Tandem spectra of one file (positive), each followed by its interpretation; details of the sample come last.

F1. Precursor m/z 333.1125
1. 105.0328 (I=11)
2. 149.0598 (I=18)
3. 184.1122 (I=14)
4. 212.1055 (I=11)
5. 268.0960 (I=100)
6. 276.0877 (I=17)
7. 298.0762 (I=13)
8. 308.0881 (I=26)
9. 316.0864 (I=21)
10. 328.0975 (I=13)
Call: Likely metal adduct ion. Retention time: 337 s.

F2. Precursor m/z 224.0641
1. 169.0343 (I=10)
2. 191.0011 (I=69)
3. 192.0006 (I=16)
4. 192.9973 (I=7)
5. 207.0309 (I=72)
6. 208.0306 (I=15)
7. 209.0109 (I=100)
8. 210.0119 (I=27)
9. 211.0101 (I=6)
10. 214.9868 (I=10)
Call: Likely metal adduct ion. Retention time: 297 s.

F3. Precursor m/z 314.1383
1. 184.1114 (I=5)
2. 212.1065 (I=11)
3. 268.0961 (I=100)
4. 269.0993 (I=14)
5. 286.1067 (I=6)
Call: Likely Coumarin 314, CCOC(=O)c1cc2cc3c4c(c2oc1=O)CCCN4CCC3 (C18H19NO4, [M+H]+). Retention time: 333 s.
Peak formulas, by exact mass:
- 286.1067 = C16H16NO4+
- 268.0961 = C16H14NO3+
- 212.1065 = C14H14NO+
- 184.1114 = C13H14N+
Possible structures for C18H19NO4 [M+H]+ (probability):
- Coumarin 314, CCOC(=O)c1cc2cc3c4c(c2oc1=O)CCCN4CCC3: 0.90
- none of these: 0.10

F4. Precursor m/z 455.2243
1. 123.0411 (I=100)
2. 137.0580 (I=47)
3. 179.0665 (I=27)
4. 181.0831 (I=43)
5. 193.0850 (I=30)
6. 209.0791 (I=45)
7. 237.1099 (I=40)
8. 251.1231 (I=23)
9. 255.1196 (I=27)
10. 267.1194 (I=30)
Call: No confident formula. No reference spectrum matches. Retention time: 659 s.

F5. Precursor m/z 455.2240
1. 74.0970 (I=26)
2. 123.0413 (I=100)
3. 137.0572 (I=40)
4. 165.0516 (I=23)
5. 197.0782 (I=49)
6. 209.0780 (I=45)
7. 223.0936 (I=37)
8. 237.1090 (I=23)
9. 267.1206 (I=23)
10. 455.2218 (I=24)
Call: Best ion formula, uncertain: C21H36NaO9+. A better scan would help confirm this. Retention time: 705 s.
Peak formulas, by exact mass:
- 455.2218 = C21H36NaO9+ (precursor)
- 237.1090 = C11H18NaO4+
- 223.0936 = C10H16NaO4+
- 209.0780 = C9H14NaO4+
- 197.0782 = C8H14NaO4+
- 165.0516 = C7H10NaO3+
- 137.0572 = C6H10NaO2+

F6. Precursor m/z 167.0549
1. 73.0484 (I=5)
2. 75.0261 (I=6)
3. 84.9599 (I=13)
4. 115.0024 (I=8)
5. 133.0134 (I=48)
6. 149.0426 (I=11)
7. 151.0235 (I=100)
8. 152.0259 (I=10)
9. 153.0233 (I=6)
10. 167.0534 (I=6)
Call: Best ion formula, uncertain: C5H11O6+. The call may need more than this one scan. Retention time: 24 s.
Peak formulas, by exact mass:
- 167.0534 = C5H11O6+ (precursor)
- 151.0235 = C4H7O6+
- 133.0134 = C4H5O5+
- 115.0024 = C4H3O4+
Possible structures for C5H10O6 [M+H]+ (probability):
- Xylonic acid, O=C(O)C(O)C(O)C(O)CO: 0.22
- Xylan,Birch, OC1OC(O)C(O)C(O)C1O: 0.03
- none of these: 0.75

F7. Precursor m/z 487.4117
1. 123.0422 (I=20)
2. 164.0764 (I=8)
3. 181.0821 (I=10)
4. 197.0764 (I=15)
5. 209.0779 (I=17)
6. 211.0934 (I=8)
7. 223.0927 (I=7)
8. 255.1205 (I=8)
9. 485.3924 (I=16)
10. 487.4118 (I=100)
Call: No confident formula. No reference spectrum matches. Retention time: 564 s.

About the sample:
Instrument: maXis
Run type: pooled QC
Method: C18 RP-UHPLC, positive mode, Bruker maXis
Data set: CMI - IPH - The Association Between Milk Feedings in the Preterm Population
Keywords: human, preterm infant, breastmilk, fecal, IPH
Accession: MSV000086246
